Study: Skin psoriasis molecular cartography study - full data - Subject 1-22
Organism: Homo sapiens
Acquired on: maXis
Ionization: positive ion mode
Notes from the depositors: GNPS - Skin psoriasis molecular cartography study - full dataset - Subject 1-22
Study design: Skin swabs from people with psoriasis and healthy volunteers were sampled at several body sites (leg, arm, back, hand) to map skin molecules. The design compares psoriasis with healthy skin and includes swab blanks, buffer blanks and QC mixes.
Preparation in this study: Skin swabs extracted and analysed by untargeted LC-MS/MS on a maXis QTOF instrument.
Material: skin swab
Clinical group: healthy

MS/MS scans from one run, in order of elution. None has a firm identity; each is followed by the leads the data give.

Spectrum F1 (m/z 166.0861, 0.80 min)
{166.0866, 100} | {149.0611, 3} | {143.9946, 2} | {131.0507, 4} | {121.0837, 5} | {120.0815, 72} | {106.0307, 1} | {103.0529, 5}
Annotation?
[M+H]+ of C9H11NO2, probably Phenylalanine, NC(Cc1ccccc1)C(=O)O. Class: Carboxylic acids and derivatives. This scan alone may not settle the call. (p = 0.83).
Peaks: m/z 166.0866 precursor; m/z 120.0815 C8H10N+ phenylalanine immonium; m/z 103.0529 C8H7+ (loss of CH5NO2)
Ranked candidates for C9H11NO2 [M+H]+: Phenylalanine, NC(Cc1ccccc1)C(=O)O, p=0.83; other, p=0.17

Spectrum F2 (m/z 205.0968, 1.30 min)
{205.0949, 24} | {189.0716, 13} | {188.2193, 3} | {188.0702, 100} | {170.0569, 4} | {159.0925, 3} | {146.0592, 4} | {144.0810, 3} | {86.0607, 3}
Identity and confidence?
[M+H]+ of C11H12N2O2, probably Tryptophan, NC(Cc1c[nH]c2ccccc12)C(=O)O. (p = 0.81).
Peaks: m/z 205.0949 precursor; m/z 188.0702 C11H10NO2+ (loss of NH3); m/z 146.0592 C9H8NO+ (loss of C2H5NO)
Ranked candidates for C11H12N2O2 [M+H]+: Tryptophan, NC(Cc1c[nH]c2ccccc12)C(=O)O, p=0.81; other, p=0.19

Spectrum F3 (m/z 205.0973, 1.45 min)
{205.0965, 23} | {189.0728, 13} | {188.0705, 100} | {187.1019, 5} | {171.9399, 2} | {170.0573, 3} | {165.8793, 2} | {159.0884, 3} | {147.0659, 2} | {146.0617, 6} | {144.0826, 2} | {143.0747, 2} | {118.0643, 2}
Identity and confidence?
C11H13N2O2+; most likely C11H12N2O2 as [M+H]+. No structure assigned. This scan alone may not settle the call. (p = 0.80).
Peaks: m/z 205.0965 precursor; m/z 188.0705 C11H10NO2+ (loss of NH3)
Ranked candidates for C11H12N2O2 [M+H]+: 2-(1H-indol-3-ylmethylamino)acetic acid, O=C(O)CNCc1c[nH]c2ccccc12, p=0.10; other, p=0.90

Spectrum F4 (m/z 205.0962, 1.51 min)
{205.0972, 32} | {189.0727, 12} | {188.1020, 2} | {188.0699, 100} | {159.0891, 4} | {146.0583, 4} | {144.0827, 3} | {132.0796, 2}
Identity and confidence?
C11H13N2O2+; most likely C11H12N2O2 as [M+H]+. No structure assigned. This scan alone may not settle the call. (p = 0.89).
Peaks: m/z 205.0972 precursor; m/z 188.0699 C11H10NO2+ (loss of NH3)
Ranked candidates for C11H12N2O2 [M+H]+: 2-(1H-indol-3-ylmethylamino)acetic acid, O=C(O)CNCc1c[nH]c2ccccc12, p=0.11; Tryptophan, NC(Cc1c[nH]c2ccccc12)C(=O)O, p=0.10; Isotryptophan, NC(Cc1cc2ccccc2[nH]1)C(=O)O, p=0.06; other, p=0.73

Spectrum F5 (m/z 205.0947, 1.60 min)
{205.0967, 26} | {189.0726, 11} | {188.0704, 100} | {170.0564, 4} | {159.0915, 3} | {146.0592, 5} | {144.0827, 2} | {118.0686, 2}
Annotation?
Ion formula probably C9H14N2NaO2+. This ion alone may not settle the call.

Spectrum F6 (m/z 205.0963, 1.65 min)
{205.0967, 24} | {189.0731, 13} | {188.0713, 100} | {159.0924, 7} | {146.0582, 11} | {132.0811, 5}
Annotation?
[M+H]+ of C11H12N2O2, probably Tryptophan, NC(Cc1c[nH]c2ccccc12)C(=O)O. (p = 0.82).
Peaks: m/z 205.0967 precursor; m/z 188.0713 C11H10NO2+ (loss of NH3); m/z 159.0924 C10H11N2+ tryptophan immonium; m/z 132.0811 C9H10N+ (loss of C2H3NO2)
Ranked candidates for C11H12N2O2 [M+H]+: Tryptophan, NC(Cc1c[nH]c2ccccc12)C(=O)O, p=0.82; other, p=0.18

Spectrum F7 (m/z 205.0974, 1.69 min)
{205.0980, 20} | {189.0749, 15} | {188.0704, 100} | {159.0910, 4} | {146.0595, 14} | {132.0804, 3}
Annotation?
[M+H]+ of C11H12N2O2, probably Tryptophan, NC(Cc1c[nH]c2ccccc12)C(=O)O. Class: Indoles and derivatives. (p = 0.83).
Peaks: m/z 205.0980 precursor; m/z 188.0704 C11H10NO2+ (loss of NH3); m/z 159.0910 C10H11N2+ tryptophan immonium; m/z 146.0595 C9H8NO+ (loss of C2H5NO)
Ranked candidates for C11H12N2O2 [M+H]+: Tryptophan, NC(Cc1c[nH]c2ccccc12)C(=O)O, p=0.83; other, p=0.17

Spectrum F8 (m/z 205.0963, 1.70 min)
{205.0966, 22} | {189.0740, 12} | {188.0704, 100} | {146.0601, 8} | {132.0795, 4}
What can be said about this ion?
[M+H]+ of C11H12N2O2, probably Tryptophan, NC(Cc1c[nH]c2ccccc12)C(=O)O. (p = 0.82).
Peaks: m/z 205.0966 precursor; m/z 188.0704 C11H10NO2+ (loss of NH3); m/z 146.0601 C9H8NO+ (loss of C2H5NO)
Ranked candidates for C11H12N2O2 [M+H]+: Tryptophan, NC(Cc1c[nH]c2ccccc12)C(=O)O, p=0.82; other, p=0.18

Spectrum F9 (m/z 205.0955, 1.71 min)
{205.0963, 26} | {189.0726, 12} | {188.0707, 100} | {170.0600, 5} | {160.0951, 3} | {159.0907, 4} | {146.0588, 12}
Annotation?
[M+H]+ of C11H12N2O2, probably Tryptophan, NC(Cc1c[nH]c2ccccc12)C(=O)O. Class: Indoles and derivatives. (p = 0.83).
Peaks: m/z 205.0963 precursor; m/z 188.0707 C11H10NO2+ (loss of NH3); m/z 170.0600 C11H8NO+ (loss of H2O + NH3); m/z 146.0588 C9H8NO+ (loss of C2H5NO)
Ranked candidates for C11H12N2O2 [M+H]+: Tryptophan, NC(Cc1c[nH]c2ccccc12)C(=O)O, p=0.83; other, p=0.17

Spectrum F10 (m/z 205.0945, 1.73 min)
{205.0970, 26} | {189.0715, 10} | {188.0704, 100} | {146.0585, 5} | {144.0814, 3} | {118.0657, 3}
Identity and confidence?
C11H13N2O2+; most likely C11H12N2O2 as [M+H]+. No structure assigned. (p = 0.82).
Peaks: m/z 205.0970 precursor; m/z 188.0704 C11H10NO2+ (loss of NH3)
Ranked candidates for C11H12N2O2 [M+H]+: 2-(1H-indol-3-ylmethylamino)acetic acid, O=C(O)CNCc1c[nH]c2ccccc12, p=0.13; Tryptophan, NC(Cc1c[nH]c2ccccc12)C(=O)O, p=0.05; other, p=0.82

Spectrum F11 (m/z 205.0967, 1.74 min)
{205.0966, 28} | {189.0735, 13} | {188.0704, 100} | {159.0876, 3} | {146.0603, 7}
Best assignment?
[M+H]+ of C11H12N2O2, probably Tryptophan, NC(Cc1c[nH]c2ccccc12)C(=O)O. Class: Indoles and derivatives. (p = 0.83).
Peaks: m/z 205.0966 precursor; m/z 188.0704 C11H10NO2+ (loss of NH3); m/z 146.0603 C9H8NO+ (loss of C2H5NO)
Ranked candidates for C11H12N2O2 [M+H]+: Tryptophan, NC(Cc1c[nH]c2ccccc12)C(=O)O, p=0.83; other, p=0.17

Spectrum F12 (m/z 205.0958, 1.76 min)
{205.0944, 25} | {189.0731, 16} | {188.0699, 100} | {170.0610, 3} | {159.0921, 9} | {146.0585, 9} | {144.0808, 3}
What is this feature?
[M+H]+ of C11H12N2O2, probably Tryptophan, NC(Cc1c[nH]c2ccccc12)C(=O)O. Class: Indoles and derivatives. (p = 0.83).
Peaks: m/z 188.0699 C11H10NO2+ (loss of NH3); m/z 159.0921 C10H11N2+ tryptophan immonium
Ranked candidates for C11H12N2O2 [M+H]+: Tryptophan, NC(Cc1c[nH]c2ccccc12)C(=O)O, p=0.83; other, p=0.17

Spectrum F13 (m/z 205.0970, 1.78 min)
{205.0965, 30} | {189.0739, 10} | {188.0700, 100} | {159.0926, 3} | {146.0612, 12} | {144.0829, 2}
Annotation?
[M+H]+ of C11H12N2O2, probably Tryptophan, NC(Cc1c[nH]c2ccccc12)C(=O)O. Class: Indoles and derivatives. (p = 0.83).
Peaks: m/z 205.0965 precursor; m/z 188.0700 C11H10NO2+ (loss of NH3)
Ranked candidates for C11H12N2O2 [M+H]+: Tryptophan, NC(Cc1c[nH]c2ccccc12)C(=O)O, p=0.83; other, p=0.17

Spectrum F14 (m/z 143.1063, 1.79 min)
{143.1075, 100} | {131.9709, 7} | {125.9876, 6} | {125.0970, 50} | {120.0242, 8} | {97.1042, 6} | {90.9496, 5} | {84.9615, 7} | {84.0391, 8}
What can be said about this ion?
C8H15O2+; most likely C8H14O2 as [M+H]+. No structure assigned. This scan alone may not settle the call. (p = 0.76).
Peaks: m/z 143.1075 precursor; m/z 125.0970 C8H13O+ (loss of H2O)
Ranked candidates for C8H14O2 [M+H]+: CCCC1CCCC(=O)O1, p=0.26; 3-methyl-4-(2-methylpropyl)oxetan-2-one, CC(C)CC1OC(=O)C1C, p=0.04; 3,3,5-trimethyloxan-2-one, CC1COC(=O)C(C)(C)C1, p=0.03; gamma-Octanolactone, CCCCC1CCC(=O)O1, p=0.03; other, p=0.64

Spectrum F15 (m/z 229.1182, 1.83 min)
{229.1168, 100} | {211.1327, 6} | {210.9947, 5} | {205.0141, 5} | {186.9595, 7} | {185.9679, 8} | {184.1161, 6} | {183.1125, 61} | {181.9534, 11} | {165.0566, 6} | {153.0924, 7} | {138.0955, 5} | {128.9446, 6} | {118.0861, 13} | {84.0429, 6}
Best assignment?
[M+H]+ of C10H16N2O4; a weak lead is Pyroglutamylvaline, CC(C)C(NC(=O)C1CCC(=O)N1)C(=O)O or something close to it. Class: Carboxylic acids and derivatives. (p = 0.52).
Peaks: m/z 229.1168 precursor; m/z 183.1125 C9H15N2O2+ (loss of CH2O2); m/z 118.0861 C5H12NO2+
Ranked candidates for C10H16N2O4 [M+H]+: Pyroglutamylvaline, CC(C)C(NC(=O)C1CCC(=O)N1)C(=O)O, p=0.52; other, p=0.48

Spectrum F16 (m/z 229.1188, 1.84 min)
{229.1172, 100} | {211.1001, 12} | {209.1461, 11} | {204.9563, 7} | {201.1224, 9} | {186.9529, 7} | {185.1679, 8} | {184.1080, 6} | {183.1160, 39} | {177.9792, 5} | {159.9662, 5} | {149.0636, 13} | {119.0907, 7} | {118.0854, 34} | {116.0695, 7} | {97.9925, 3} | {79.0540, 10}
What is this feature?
Ion formula C10H17N2O4+; adduct and structure open. This scan alone may not settle the call.

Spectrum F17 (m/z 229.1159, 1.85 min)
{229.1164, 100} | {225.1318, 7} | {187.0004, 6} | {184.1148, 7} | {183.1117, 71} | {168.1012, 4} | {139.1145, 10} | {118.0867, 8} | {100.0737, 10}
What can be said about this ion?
Precursor loses C5H7NO3 to 100.0737. Small ions: 118.0867 C5H12NO2+. No confident formula. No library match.

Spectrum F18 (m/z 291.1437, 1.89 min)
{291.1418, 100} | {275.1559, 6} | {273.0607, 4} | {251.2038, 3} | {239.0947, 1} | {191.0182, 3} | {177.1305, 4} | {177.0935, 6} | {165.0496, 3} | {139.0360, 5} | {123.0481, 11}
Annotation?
Ion formula probably C13H23O7+. The call may need more than this one scan.

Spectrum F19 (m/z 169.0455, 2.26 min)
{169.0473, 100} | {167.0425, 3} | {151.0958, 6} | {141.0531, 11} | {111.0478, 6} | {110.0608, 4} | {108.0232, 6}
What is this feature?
Ion formula probably C6H10NaO4+. This scan alone may not settle the call.

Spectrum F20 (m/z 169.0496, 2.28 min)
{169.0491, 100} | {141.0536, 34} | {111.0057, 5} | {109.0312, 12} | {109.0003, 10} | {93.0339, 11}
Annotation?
C8H9O4+; most likely C8H8O4 as [M+H]+. No structure assigned. (p = 0.88).
Peaks: m/z 169.0491 precursor; m/z 141.0536 C7H9O3+ (loss of CO); m/z 93.0339 C6H5O+ (loss of C2H4O3)
Ranked candidates for C8H8O4 [M+H]+: 3-hydroxy-4-methoxy-6-oxocyclohexa-2,4-diene-1-carbaldehyde, COC1=CC(=O)C(C=O)C=C1O, p=0.37; 3-ethenyl-1,3,3a,6a-tetrahydrofuro[3,4-c]furan-4,6-dione, C=CC1OCC2C(=O)OC(=O)C12, p=0.05; other, p=0.58

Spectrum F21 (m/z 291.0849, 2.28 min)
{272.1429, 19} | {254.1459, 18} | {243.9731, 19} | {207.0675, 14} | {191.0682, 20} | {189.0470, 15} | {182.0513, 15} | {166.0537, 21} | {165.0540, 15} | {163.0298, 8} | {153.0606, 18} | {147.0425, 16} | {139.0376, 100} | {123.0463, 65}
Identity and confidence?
[M+H]+ of C15H14O6; a weak lead is epicatechin, Oc1cc(O)c2c(c1)OC(c1ccc(O)c(O)c1)C(O)C2 or something close to it. Some main peaks are unassigned, so the spectrum may be mixed.

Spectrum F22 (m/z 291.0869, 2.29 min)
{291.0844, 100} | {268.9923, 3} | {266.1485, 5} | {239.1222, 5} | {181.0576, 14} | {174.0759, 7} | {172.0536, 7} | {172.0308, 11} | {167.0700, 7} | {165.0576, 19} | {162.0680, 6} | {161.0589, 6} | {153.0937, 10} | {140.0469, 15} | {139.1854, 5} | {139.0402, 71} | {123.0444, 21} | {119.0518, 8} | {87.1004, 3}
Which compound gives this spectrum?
C15H15O6+; most likely C15H14O6 as [M+H]+. No structure assigned.
